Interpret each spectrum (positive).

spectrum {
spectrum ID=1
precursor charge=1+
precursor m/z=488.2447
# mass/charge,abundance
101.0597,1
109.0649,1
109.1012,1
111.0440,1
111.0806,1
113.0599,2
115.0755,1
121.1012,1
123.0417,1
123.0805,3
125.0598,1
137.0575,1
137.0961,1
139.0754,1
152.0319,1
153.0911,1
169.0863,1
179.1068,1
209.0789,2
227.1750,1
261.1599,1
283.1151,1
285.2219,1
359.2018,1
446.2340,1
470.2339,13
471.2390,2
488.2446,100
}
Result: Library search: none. Tentative formulas, best first: C18H38N3O12+ 0.16; C25H39NNaO5S+ 0.10. Mass differences fit H2O to 470.2339. By mass alone: 125.0598 C7H9O2+, 123.0805 C8H11O+, 121.1012 C9H13+, 115.0755 C6H11O2+, 113.0599 C6H9O2+, 111.0806 C7H11O+, 109.1012 C8H13+, 109.0649 C7H9O+, 101.0597 C5H9O2+. tR 7.0 min.

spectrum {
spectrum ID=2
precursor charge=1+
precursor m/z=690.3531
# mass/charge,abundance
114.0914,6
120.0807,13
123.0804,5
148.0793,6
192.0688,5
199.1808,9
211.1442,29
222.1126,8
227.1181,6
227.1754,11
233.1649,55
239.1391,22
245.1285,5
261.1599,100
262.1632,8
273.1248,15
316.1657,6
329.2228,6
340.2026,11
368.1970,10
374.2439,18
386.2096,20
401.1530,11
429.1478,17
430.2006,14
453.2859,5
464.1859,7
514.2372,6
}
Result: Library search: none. No confident formula. By mass alone: 114.0914 C6H12NO+. tR 6.4 min.

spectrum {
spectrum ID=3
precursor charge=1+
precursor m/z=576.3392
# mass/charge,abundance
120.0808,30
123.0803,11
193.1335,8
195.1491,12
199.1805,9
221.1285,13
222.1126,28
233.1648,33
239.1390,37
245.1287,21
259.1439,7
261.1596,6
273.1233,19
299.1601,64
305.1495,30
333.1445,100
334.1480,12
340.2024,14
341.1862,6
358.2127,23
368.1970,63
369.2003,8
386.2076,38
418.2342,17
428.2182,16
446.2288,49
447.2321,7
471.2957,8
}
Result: Best ion formula, uncertain: C29H46N5O7+. Confidence 0.54. tR 6.6 min.
Annotated peaks: 123.0803 C8H11O+; 193.1335 C11H17N2O+; 195.1491 C11H19N2O+; 199.1805 C11H23N2O+; 221.1285 C12H17N2O2+; 222.1126 C12H16NO3+; 233.1648 C14H21N2O+; 239.1390 C12H19N2O3+; 245.1287 C14H17N2O2+; 259.1439 C15H19N2O2+; 261.1596 C15H21N2O2+; 273.1233 C15H17N2O3+; 299.1601 C14H23N2O5+; 305.1495 C16H21N2O4+; 333.1445 C17H21N2O5+; 340.2024 C20H26N3O2+; 341.1862 C20H25N2O3+; 358.2127 C20H28N3O3+; 368.1970 C21H26N3O3+; 386.2076 C21H28N3O4+; 418.2342 C22H32N3O5+; 428.2182 C23H30N3O5+; 446.2288 C23H32N3O6+; 471.2957 C26H39N4O4+

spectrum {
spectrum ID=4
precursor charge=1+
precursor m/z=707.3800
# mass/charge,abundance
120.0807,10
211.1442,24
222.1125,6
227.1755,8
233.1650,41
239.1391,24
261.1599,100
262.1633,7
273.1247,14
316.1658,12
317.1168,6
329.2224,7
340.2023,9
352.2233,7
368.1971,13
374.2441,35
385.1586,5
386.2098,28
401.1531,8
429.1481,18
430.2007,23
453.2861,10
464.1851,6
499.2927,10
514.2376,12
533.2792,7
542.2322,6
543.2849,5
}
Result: Best ion formula, uncertain: C42H51N4O6+. Confidence 0.56. tR 6.3 min.
Annotated peaks: 211.1442 C11H19N2O2+; 222.1125 C12H16NO3+; 227.1755 C12H23N2O2+; 233.1650 C14H21N2O+; 239.1391 C12H19N2O3+; 261.1599 C15H21N2O2+; 273.1247 C15H17N2O3+; 316.1658 C17H22N3O3+; 317.1168 C21H17O3+; 329.2224 C20H29N2O2+; 340.2023 C20H26N3O2+; 352.2233 C18H30N3O4+; 368.1971 C21H26N3O3+; 374.2441 C21H32N3O3+; 385.1586 C29H21O+; 401.1531 C29H21O2+; 429.1481 C30H21O3+; 430.2007 C27H28NO4+; 453.2861 C26H37N4O3+; 464.1851 C30H26NO4+; 499.2927 C27H39N4O5+; 514.2376 C35H32NO3+; 533.2792 C35H37N2O3+; 543.2849 C33H39N2O5+

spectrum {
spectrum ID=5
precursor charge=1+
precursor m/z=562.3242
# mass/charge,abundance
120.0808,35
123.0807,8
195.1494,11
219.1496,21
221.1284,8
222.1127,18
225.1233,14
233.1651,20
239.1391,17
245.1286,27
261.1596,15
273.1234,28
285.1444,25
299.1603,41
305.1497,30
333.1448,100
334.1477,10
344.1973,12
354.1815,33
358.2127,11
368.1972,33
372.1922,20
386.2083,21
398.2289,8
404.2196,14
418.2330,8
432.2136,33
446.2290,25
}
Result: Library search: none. No confident formula. By mass alone: 123.0807 C8H11O+. tR 6.2 min.

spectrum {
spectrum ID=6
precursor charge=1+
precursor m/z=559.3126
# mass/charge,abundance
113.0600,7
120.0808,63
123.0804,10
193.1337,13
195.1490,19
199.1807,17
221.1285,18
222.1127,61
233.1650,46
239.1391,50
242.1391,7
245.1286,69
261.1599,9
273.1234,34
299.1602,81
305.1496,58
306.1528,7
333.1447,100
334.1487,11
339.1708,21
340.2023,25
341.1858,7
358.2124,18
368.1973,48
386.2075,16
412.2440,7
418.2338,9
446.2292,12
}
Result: Best ion formula, uncertain: C29H43N4O7+. Confidence 0.63. tR 6.6 min.
Annotated peaks: 113.0600 C6H9O2+; 123.0804 C8H11O+; 193.1337 C11H17N2O+; 195.1490 C11H19N2O+; 199.1807 C11H23N2O+; 221.1285 C12H17N2O2+; 222.1127 C12H16NO3+; 233.1650 C14H21N2O+; 239.1391 C12H19N2O3+; 242.1391 C12H20NO4+; 245.1286 C14H17N2O2+; 261.1599 C15H21N2O2+; 273.1234 C15H17N2O3+; 299.1602 C14H23N2O5+; 305.1496 C16H21N2O4+; 333.1447 C17H21N2O5+; 339.1708 C20H23N2O3+; 340.2023 C20H26N3O2+; 341.1858 C20H25N2O3+; 358.2124 C20H28N3O3+; 368.1973 C21H26N3O3+; 386.2075 C21H28N3O4+; 412.2440 C20H34N3O6+; 418.2338 C22H32N3O5+; 446.2292 C23H32N3O6+

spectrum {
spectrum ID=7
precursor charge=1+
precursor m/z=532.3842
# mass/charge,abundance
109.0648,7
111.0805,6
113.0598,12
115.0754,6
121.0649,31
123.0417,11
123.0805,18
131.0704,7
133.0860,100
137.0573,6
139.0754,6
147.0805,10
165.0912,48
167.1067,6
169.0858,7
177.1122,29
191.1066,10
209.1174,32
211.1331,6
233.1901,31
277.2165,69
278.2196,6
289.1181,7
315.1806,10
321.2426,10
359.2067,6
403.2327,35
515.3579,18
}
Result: Likely CC(C)(C)CC(C)(C)c1ccc(OCCOCCOCCOCCOCCOCCOCCO)cc1 (C28H50O8, [M+NH4]+). Class: Benzene and substituted derivatives. Confidence 0.72. tR 7.4 min.
Candidates for C28H50O8 [M+NH4]+, with the chance of each: 72% CC(C)(C)CC(C)(C)c1ccc(OCCOCCOCCOCCOCCOCCOCCO)cc1; 28% something else
Annotated peaks: 109.0648 C7H9O+; 111.0805 C7H11O+; 113.0598 C6H9O2+; 115.0754 C6H11O2+; 121.0649 C8H9O+; 123.0805 C8H11O+; 131.0704 C6H11O3+; 139.0754 C8H11O2+; 147.0805 C10H11O+; 165.0912 C10H13O2+; 167.1067 C10H15O2+; 169.0858 C9H13O3+; 191.1066 C12H15O2+; 209.1174 C12H17O3+; 211.1331 C12H19O3+; 233.1901 C16H25O+; 277.2165 C18H29O2+; 315.1806 C16H27O6+; 359.2067 C18H31O7+; 403.2327 C20H35O8+; 515.3579 C28H51O8+ (NH3 lost)

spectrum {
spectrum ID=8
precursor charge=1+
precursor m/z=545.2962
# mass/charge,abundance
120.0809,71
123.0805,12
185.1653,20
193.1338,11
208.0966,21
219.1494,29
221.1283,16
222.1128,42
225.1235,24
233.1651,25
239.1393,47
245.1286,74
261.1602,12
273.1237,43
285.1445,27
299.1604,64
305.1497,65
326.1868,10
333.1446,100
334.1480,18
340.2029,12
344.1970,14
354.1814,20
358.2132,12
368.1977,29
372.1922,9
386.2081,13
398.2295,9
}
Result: Best ion formula, uncertain: C28H41N4O7+. Confidence 0.54. tR 6.2 min.
Annotated peaks: 123.0805 C8H11O+; 185.1653 C10H21N2O+; 193.1338 C11H17N2O+; 208.0966 C11H14NO3+; 219.1494 C13H19N2O+; 221.1283 C12H17N2O2+; 222.1128 C12H16NO3+; 225.1235 C11H17N2O3+; 233.1651 C14H21N2O+; 239.1393 C12H19N2O3+; 245.1286 C14H17N2O2+; 261.1602 C15H21N2O2+; 273.1237 C15H17N2O3+; 285.1445 C13H21N2O5+; 299.1604 C14H23N2O5+; 305.1497 C16H21N2O4+; 326.1868 C19H24N3O2+; 333.1446 C17H21N2O5+; 340.2029 C20H26N3O2+; 344.1970 C19H26N3O3+; 354.1814 C20H24N3O3+; 358.2132 C20H28N3O3+; 368.1977 C21H26N3O3+; 372.1922 C20H26N3O4+; 386.2081 C21H28N3O4+; 398.2295 C19H32N3O6+

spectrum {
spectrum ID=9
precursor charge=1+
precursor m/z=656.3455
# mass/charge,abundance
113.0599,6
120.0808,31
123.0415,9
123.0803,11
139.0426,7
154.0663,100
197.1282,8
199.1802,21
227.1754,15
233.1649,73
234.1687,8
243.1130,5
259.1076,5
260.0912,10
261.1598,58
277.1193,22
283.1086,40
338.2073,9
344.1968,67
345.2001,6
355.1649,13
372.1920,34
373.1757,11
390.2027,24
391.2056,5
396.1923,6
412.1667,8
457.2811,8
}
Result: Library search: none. No confident formula. By mass alone: 113.0599 C6H9O2+. tR 7.0 min.

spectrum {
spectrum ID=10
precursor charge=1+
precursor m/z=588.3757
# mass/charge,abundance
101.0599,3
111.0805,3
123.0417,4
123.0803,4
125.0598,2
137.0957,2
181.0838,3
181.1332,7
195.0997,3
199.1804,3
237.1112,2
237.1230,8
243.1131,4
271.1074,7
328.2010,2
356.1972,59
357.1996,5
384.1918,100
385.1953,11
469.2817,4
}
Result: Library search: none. No confident formula. tR 6.3 min.

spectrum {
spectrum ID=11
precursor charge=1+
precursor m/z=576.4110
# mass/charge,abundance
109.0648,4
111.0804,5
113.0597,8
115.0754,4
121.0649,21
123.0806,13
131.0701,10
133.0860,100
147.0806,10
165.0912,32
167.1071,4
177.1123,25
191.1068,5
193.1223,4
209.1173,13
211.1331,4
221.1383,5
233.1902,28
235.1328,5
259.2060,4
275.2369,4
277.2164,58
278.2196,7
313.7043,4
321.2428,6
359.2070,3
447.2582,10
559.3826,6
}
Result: [M+NH4]+ of C30H54O9; best candidate, uncertain: Anapoe-X-114, CC(C)(C)CC(C)(C)c1ccc(OCCOCCOCCOCCOCCOCCOCCOCCO)cc1. Class: Benzene and substituted derivatives. Confidence 0.59. tR 7.4 min.
Candidates for C30H54O9 [M+NH4]+, with the chance of each: 59% Anapoe-X-114, CC(C)(C)CC(C)(C)c1ccc(OCCOCCOCCOCCOCCOCCOCCOCCO)cc1; 41% something else
Annotated peaks: 111.0804 C7H11O+; 113.0597 C6H9O2+; 115.0754 C6H11O2+; 121.0649 C8H9O+; 123.0806 C8H11O+; 131.0701 C6H11O3+; 133.0860 C6H13O3+; 147.0806 C10H11O+; 165.0912 C10H13O2+; 177.1123 C8H17O4+; 191.1068 C12H15O2+; 209.1173 C12H17O3+; 221.1383 C10H21O5+; 233.1902 C16H25O+; 235.1328 C14H19O3+; 259.2060 C18H27O+; 275.2369 C19H31O+; 277.2164 C18H29O2+; 447.2582 C22H39O9+; 559.3826 C30H55O9+ (NH3 lost)

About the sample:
Sample origin: Streptomyces sp.
MS platform: Q Exactive
Study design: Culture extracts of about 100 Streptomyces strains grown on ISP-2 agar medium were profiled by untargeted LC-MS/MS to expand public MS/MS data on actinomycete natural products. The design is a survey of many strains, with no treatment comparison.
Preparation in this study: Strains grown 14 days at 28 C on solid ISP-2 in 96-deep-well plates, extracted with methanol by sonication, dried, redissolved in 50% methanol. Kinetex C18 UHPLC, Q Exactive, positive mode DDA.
Medium: ISP-2 agar
Material: culture extract
Method: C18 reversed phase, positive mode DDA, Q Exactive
Extract: methanol
Time: 14 days
Data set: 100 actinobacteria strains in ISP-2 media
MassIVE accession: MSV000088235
